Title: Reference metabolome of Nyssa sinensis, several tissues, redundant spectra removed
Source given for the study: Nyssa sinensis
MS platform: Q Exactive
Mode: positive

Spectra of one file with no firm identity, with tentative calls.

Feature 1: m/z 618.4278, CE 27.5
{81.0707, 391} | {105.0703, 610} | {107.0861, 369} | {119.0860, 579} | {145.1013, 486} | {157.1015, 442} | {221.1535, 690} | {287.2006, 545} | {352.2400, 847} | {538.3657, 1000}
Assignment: By mass alone: 157.1015 C12H13+, 145.1013 C11H13+, 119.0860 C9H11+, 107.0861 C8H11+, 105.0703 C8H9+. Candidate ion formulas, none certain: C36H61NO5P+ (score 0.09, explains 91%). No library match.

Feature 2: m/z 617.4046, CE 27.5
{55.0551, 188} [C4H7+] | {67.0551, 204} [C5H7+] | {79.0549, 342} [C6H7+] | {81.0706, 712} [C6H9+] | {91.0548, 197} [C7H7+] | {93.0705, 196} [C7H9+] | {109.0652, 273} [C7H9O+] | {119.0859, 257} [C9H11+] | {273.1850, 347} [C18H25O2+] | {291.1955, 1000} [C18H27O3+]
Assignment: Ion formula probably C36H57O8+.

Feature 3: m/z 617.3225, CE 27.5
{117.0700, 49} [C9H9+] | {135.0444, 59} [C8H7O2+] | {144.0809, 855} [C10H10N+] | {145.0284, 48} [C9H5O2+] | {158.0963, 52} [C11H12N+] | {163.0390, 235} [C9H7O3+] | {182.0973, 48} [C13H12N+] | {210.1121, 59} [C11H16NO3+] | {252.1030, 48} [C16H14NO2+] | {353.1862, 1000} [C21H25N2O3+]
Assignment: Ion formula probably C36H45N2O7+.

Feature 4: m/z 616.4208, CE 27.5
{55.0551, 332} [C4H7+] | {79.0550, 302} [C6H7+] | {81.0705, 357} [C6H9+] | {83.0862, 266} [C6H11+] | {91.0549, 336} [C7H7+] | {93.0704, 289} [C7H9+] | {105.0703, 334} [C8H9+] | {119.0859, 311} [C9H11+] | {275.2007, 1000} [C18H27O2+] | {289.1797, 373} [C18H25O3+]
Assignment: Likely formula C36H54O7 ([M+NH4]+, ion C36H58NO7+).

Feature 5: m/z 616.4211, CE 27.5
{55.0551, 273} [C4H7+] | {67.0551, 266} [C5H7+] | {79.0550, 301} [C6H7+] | {81.0706, 390} [C6H9+] | {91.0549, 386} [C7H7+] | {93.0705, 298} [C7H9+] | {105.0703, 377} [C8H9+] | {119.0859, 299} [C9H11+] | {275.2008, 1000} [C18H27O2+] | {289.1800, 315} [C18H25O3+]
Assignment: Likely formula C36H54O7 ([M+NH4]+, ion C36H58NO7+).

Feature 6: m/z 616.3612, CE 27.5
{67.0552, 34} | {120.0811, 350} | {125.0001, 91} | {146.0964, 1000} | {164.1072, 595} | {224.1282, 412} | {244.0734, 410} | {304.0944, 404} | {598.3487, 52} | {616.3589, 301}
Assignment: Candidate ion formulas, none certain: C31H55NO9P+ (score 0.81, explains 89%). If right, neutral C31H54NO9P, [M+H]+. Under C31H55NO9P+: peaks explained: 304.0944 C12H19NO6P+, 244.0734 C10H15NO4P+, 224.1282 C12H18NO3+, 164.1072 C10H14NO+, 146.0964 C10H12N+, 125.0001 C2H6O4P+, 120.0811 C8H10N+. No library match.

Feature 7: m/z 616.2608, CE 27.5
{93.0342, 160} [C6H5O+] | {106.0417, 334} [C7H6O+•] | {121.0652, 318} [C8H9O+] | {149.0600, 533} [C9H9O2+] | {161.0599, 256} [C10H9O2+] | {177.0548, 262} [C10H9O3+] | {181.0861, 219} [C10H13O3+] | {191.0702, 231} [C11H11O3+] | {193.0863, 244} [C11H13O3+] | {209.0811, 1000} [C11H13O4+]
Assignment: [M+NH4]+ of C28H38O14; a weak lead is COc1cc(C=CCO)cc(OC)c1OC(CO)C(O)c1cc(OC)c(OC2OC(CO)C(O)C(O)C2O)c(OC)c1 or something close to it.

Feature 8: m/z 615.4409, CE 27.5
{91.0549, 569} [C7H7+] | {93.0705, 677} [C7H9+] | {95.0861, 501} [C7H11+] | {105.0704, 695} [C8H9+] | {107.0860, 501} [C8H11+] | {119.0859, 869} [C9H11+] | {133.1013, 560} [C10H13+] | {151.0755, 596} [C9H11O2+] | {221.1535, 1000} [C14H21O2+] | {615.4426, 978} [precursor]
Assignment: Ion formula probably C41H59O4+.

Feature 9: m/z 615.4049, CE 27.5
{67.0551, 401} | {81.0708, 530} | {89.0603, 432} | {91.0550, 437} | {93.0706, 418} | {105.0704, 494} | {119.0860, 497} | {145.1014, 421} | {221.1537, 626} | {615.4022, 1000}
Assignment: By mass alone: 145.1014 C11H13+, 119.0860 C9H11+, 105.0704 C8H9+, 93.0706 C7H9+, 91.0550 C7H7+, 89.0603 C4H9O2+. Possible markers: 91.0550 (benzyl or tropylium), 89.0603 (polyethylene glycol unit). No confident formula. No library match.

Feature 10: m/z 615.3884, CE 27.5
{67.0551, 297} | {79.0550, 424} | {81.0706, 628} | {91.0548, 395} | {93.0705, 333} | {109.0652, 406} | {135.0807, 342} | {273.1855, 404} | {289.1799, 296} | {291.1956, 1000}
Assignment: Candidate ion formulas, none certain: C36H55O8+ (score 0.58, explains 91%). If right, neutral C36H54O8, [M+H]+. Under C36H55O8+: peaks explained: 291.1956 C18H27O3+, 289.1799 C18H25O3+, 273.1855 C18H25O2+, 135.0807 C9H11O+, 109.0652 C7H9O+, 93.0705 C7H9+, 91.0548 C7H7+, 81.0706 C6H9+, 79.0550 C6H7+, 67.0551 C5H7+. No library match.

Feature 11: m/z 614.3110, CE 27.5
{58.9959, 199} [C2H3S+] | {76.0223, 819} [C2H6NS+] | {116.0169, 236} [C4H6NOS+] | {144.0117, 129} [C5H6NO2S+] | {162.0222, 450} [C5H8NO3S+] | {179.0487, 1000} | {233.0593, 169} | {275.2009, 254} [C18H27O2+] | {307.2268, 325} [C19H31O3+] | {308.0912, 316} [C10H18N3O6S+]
Assignment: Likely formula C29H47N3O9S ([M+H]+, ion C29H48N3O9S+).

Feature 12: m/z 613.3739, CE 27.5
{67.0551, 313} [C5H7+] | {79.0550, 391} [C6H7+] | {81.0706, 550} [C6H9+] | {91.0549, 327} [C7H7+] | {93.0705, 282} [C7H9+] | {105.0705, 271} [C8H9+] | {107.0496, 236} [C7H7O+] | {135.0807, 246} [C9H11O+] | {271.1695, 267} [C18H23O2+] | {289.1801, 1000} [C18H25O3+]
Assignment: Ion formula probably C36H53O8+.

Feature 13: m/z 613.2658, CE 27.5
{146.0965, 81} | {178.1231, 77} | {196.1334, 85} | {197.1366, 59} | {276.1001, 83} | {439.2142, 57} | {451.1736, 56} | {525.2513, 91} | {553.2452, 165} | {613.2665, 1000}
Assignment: Mass differences fit C2H4O2 to 553.2452. By mass alone: 146.0965 C10H12N+. Candidate ion formulas, none certain: C34H37N4O7+ (score 0.08, explains 91%). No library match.

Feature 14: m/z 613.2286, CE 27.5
{117.0703, 84} [C9H9+] | {123.0444, 90} [C7H7O2+] | {137.0598, 108} [C8H9O2+] | {145.0650, 130} [C10H9O+] | {167.0705, 1000} [C9H11O3+] | {173.0600, 219} [C11H9O2+] | {181.0496, 373} [C9H9O4+] | {385.1282, 213} [C21H21O7+] | {417.1548, 128} [C22H25O8+] | {613.2277, 429} [precursor]
Assignment: Ion formula probably C32H37O12+.

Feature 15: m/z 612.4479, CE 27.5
{67.0552, 967} [C5H7+] | {79.0551, 778} [C6H7+] | {81.0343, 737} [C5H5O+] | {81.0707, 1000} [C6H9+] | {91.0547, 526} [C7H7+] | {93.0706, 674} [C7H9+] | {95.0862, 741} [C7H11+] | {105.0704, 577} [C8H9+] | {267.1599, 821} [C15H23O4+] | {335.2590, 754} [C21H35O3+]
Assignment: Likely formula C34H58O8 ([M+NH4]+, ion C34H62NO8+).

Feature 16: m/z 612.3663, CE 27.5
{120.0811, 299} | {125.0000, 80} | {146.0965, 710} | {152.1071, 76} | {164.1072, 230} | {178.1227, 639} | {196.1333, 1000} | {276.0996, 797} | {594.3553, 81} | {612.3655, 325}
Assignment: Candidate ion formulas, none certain: C32H55NO8P+ (score 0.90, explains 97%). If right, neutral C32H54NO8P, [M+H]+. Under C32H55NO8P+: main product ions: 594.3553 C32H53NO7P+, 276.0996 C11H19NO5P+, 196.1333 C11H18NO2+, 178.1227 C11H16NO+, 164.1072 C10H14NO+, 152.1071 C9H14NO+, 146.0965 C10H12N+, 125.0000 C2H6O4P+, 120.0811 C8H10N+. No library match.

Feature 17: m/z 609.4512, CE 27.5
{67.0551, 687} [C5H7+] | {79.0550, 709} [C6H7+] | {81.0706, 808} [C6H9+] | {91.0549, 787} [C7H7+] | {93.0705, 683} [C7H9+] | {95.0861, 496} [C7H11+] | {105.0704, 849} [C8H9+] | {133.1014, 488} [C10H13+] | {275.2008, 1000} [C18H27O2+] | {609.4552, 617} [precursor]
Assignment: Ion formula probably C39H61O5+.

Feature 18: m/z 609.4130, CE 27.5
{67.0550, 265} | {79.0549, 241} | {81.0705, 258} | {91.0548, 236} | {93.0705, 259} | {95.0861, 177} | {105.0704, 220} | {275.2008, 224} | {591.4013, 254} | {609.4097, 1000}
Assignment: By mass alone: 105.0704 C8H9+, 95.0861 C7H11+, 93.0705 C7H9+, 91.0548 C7H7+, 81.0705 C6H9+, 79.0549 C6H7+. Possible markers: 91.0548 (benzyl or tropylium). No confident formula. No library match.

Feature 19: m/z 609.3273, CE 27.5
{67.0551, 679} [C5H7+] | {79.0549, 536} [C6H7+] | {81.0342, 1000} [C5H5O+] | {81.0706, 476} [C6H9+] | {91.0548, 454} [C7H7+] | {93.0705, 613} [C7H9+] | {135.1169, 384} [C10H15+] | {193.1227, 355} [C12H17O2+] | {211.1330, 567} [C12H19O3+] | {609.3264, 798} [precursor]
Assignment: Ion formula probably C32H49O11+.

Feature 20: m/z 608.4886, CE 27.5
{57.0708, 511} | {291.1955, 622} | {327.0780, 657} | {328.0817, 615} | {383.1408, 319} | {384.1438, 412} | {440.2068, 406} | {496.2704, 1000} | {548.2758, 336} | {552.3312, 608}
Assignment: Ion formula probably C36H66NO6+.

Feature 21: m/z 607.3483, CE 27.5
{67.0551, 772} [C5H7+] | {79.0550, 564} [C6H7+] | {81.0343, 711} [C5H5O+] | {81.0706, 950} [C6H9+] | {91.0549, 425} [C7H7+] | {93.0705, 680} [C7H9+] | {95.0861, 281} [C7H11+] | {107.0860, 362} [C8H11+] | {149.1329, 293} [C11H17+] | {607.3488, 1000} [precursor]
Assignment: Ion formula probably C33H51O10+.

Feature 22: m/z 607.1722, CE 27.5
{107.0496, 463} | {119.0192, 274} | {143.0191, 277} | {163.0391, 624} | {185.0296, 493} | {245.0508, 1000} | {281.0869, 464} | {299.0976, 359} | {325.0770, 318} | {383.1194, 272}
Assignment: By mass alone: 107.0496 C7H7O+. No confident formula. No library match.

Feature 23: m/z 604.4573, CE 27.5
{55.0550, 508} [C4H7+] | {67.0550, 596} [C5H7+] | {81.0706, 581} [C6H9+] | {91.0548, 604} [C7H7+] | {93.0705, 457} [C7H9+] | {105.0703, 650} [C8H9+] | {107.0861, 469} [C8H11+] | {119.0859, 503} [C9H11+] | {133.1013, 555} [C10H13+] | {275.2006, 1000} [C18H27O2+]
Assignment: Likely formula C36H58O6 ([M+NH4]+, ion C36H62NO6+).

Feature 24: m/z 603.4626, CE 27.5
{55.0551, 301} [C4H7+] | {57.0708, 289} [C4H9+] | {67.0551, 364} [C5H7+] | {69.0707, 358} [C5H9+] | {71.0863, 280} [C5H11+] | {81.0706, 457} [C6H9+] | {95.0861, 298} [C7H11+] | {291.1956, 778} [C18H27O3+] | {293.2115, 303} [C18H29O3+] | {603.4620, 1000} [precursor]
Assignment: Likely formula C37H66O8 ([M+H-2H2O]+, ion C37H63O6+).

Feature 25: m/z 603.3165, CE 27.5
{55.0551, 404} [C4H7+] | {67.0551, 465} [C5H7+] | {79.0549, 560} [C6H7+] | {81.0342, 579} [C5H5O+] | {81.0706, 500} [C6H9+] | {91.0549, 551} [C7H7+] | {95.0497, 507} [C6H7O+] | {301.1436, 804} [C18H21O4+] | {585.3065, 1000} [C33H45O9+ loss of H2O] | {603.3162, 804} [precursor]
Assignment: Ion formula probably C33H47O10+.

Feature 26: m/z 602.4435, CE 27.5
{67.0551, 459} [C5H7+] | {79.0549, 560} [C6H7+] | {81.0706, 681} [C6H9+] | {91.0548, 372} [C7H7+] | {93.0704, 623} [C7H9+] | {95.0861, 385} [C7H11+] | {105.0703, 384} [C8H9+] | {107.0860, 380} [C8H11+] | {193.1226, 1000} [C12H17O2+] | {289.1800, 938} [C18H25O3+]
Assignment: Ion formula probably C36H60NO6+.

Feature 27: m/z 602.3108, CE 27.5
{79.0549, 250} [C6H7+] | {81.0706, 213} [C6H9+] | {93.0705, 383} [C7H9+] | {107.0860, 269} [C8H11+] | {116.0168, 207} [C4H6NOS+] | {135.1170, 196} [C10H15+] | {162.0221, 438} [C5H8NO3S+] | {277.2163, 1000} [C18H29O2+] | {370.2410, 226} [C20H36NO3S+] | {473.2682, 215} [C23H41N2O6S+]
Assignment: Likely formula C28H47N3O9S ([M+H]+, ion C28H48N3O9S+).

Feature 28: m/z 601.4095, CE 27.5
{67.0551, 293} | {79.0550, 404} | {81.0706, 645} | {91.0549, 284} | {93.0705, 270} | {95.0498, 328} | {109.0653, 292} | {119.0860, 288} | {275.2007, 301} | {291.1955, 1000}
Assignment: Candidate ion formulas, none certain: C36H57O7+ (score 0.78, explains 90%). If right, neutral C36H56O7, [M+H]+. Under C36H57O7+: fragments: 291.1955 C18H27O3+, 275.2007 C18H27O2+, 119.0860 C9H11+, 109.0653 C7H9O+, 95.0498 C6H7O+, 93.0705 C7H9+, 91.0549 C7H7+, 81.0706 C6H9+, 79.0550 C6H7+, 67.0551 C5H7+. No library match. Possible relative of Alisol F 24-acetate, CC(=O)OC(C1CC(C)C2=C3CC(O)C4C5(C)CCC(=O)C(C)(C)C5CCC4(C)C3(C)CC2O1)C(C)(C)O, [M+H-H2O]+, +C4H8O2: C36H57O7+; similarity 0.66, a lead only.

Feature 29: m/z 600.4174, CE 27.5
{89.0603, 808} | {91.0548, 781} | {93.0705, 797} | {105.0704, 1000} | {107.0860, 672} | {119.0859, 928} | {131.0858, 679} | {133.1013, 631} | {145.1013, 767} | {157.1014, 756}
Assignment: By mass alone: 157.1014 C12H13+, 145.1013 C11H13+, 133.1013 C10H13+, 131.0858 C10H11+, 119.0859 C9H11+, 107.0860 C8H11+, 105.0704 C8H9+, 93.0705 C7H9+, 91.0548 C7H7+, 89.0603 C4H9O2+. Possible markers: 91.0548 (benzyl or tropylium), 89.0603 (polyethylene glycol unit). No confident formula. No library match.

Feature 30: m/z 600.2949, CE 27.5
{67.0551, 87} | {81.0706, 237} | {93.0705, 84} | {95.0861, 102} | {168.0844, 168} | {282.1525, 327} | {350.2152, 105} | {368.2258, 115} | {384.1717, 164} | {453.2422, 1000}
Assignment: By mass alone: 95.0861 C7H11+, 93.0705 C7H9+, 81.0706 C6H9+. Candidate ion formulas, none certain: C28H46N3O9S+ (score 0.19, explains 96%). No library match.

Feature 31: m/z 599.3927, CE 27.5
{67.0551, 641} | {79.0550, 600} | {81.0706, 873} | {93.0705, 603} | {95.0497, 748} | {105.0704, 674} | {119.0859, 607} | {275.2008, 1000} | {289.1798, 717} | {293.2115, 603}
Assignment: By mass alone: 119.0859 C9H11+, 105.0704 C8H9+, 95.0497 C6H7O+, 93.0705 C7H9+, 81.0706 C6H9+, 79.0550 C6H7+. Candidate ion formulas, none certain: C29H60O10P+ (score 0.18, explains 90%); C36H55O7+ (score 0.11, explains 90%); C34H56NaO7+ (score 0.09, explains 90%). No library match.

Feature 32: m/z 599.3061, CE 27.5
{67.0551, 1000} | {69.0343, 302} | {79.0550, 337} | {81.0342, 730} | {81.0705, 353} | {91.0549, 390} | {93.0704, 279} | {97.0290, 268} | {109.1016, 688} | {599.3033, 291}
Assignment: By mass alone: 109.1016 C8H13+, 97.0290 C5H5O2+, 93.0704 C7H9+, 91.0549 C7H7+, 81.0705 C6H9+, 81.0342 C5H5O+, 79.0550 C6H7+. Possible markers: 91.0549 (benzyl or tropylium). No confident formula. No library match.

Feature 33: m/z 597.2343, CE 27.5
{107.0498, 186} [C7H7O+] | {153.0546, 231} [C8H9O3+] | {167.0705, 759} [C9H11O3+] | {181.0499, 162} [C9H9O4+] | {187.0753, 223} [C12H11O2+] | {303.0493, 171} | {339.1229, 1000} [C20H19O5+] | {341.1381, 205} [C20H21O5+] | {351.1237, 231} [C21H19O5+] | {405.1349, 162} [C24H21O6+]
Assignment: Likely formula C32H36O11 ([M+H]+, ion C32H37O11+).

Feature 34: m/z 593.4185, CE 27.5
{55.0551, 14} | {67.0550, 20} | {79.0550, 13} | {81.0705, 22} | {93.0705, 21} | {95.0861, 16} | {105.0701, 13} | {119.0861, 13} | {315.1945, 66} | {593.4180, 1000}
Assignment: By mass alone: 119.0861 C9H11+, 105.0701 C8H9+, 95.0861 C7H11+, 93.0705 C7H9+, 81.0705 C6H9+. No confident formula. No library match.
